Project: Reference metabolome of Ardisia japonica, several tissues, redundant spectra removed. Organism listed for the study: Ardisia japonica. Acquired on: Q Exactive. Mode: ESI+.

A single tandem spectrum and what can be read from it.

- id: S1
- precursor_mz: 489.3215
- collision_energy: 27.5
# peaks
* 55.055 -> 70 = C4H7+
* 83.050 -> 100 = C5H7O+
* 93.070 -> 42 = C7H9+
* 95.086 -> 31 = C7H11+
* 105.070 -> 24 = C8H9+
* 107.086 -> 41 = C8H11+
* 109.102 -> 25 = C8H13+
* 119.086 -> 21 = C9H11+
* 121.101 -> 39 = C9H13+
* 135.117 -> 36 = C10H15+
* 143.086 -> 18 = C11H11+
* 157.102 -> 19 = C12H13+
* 181.101 -> 23 = C14H13+
* 223.148 -> 21 = C17H19+
* 255.211 -> 19 = C19H27+
* 265.195 -> 49 = C20H25+
* 283.206 -> 96 = C20H27O+
* 301.216 -> 65 = C20H29O2+
Assignment: Tentative composition C29H45O6+.
Possible structures for C29H44O6 [M+H]+ (probability): CC(=O)OC1CC2C3(C)CCC4C(C)(C)CCCC4(C)C3CC(O)C2(C)C2C1=COC2OC(C)=O: 0.19; not listed: 0.81
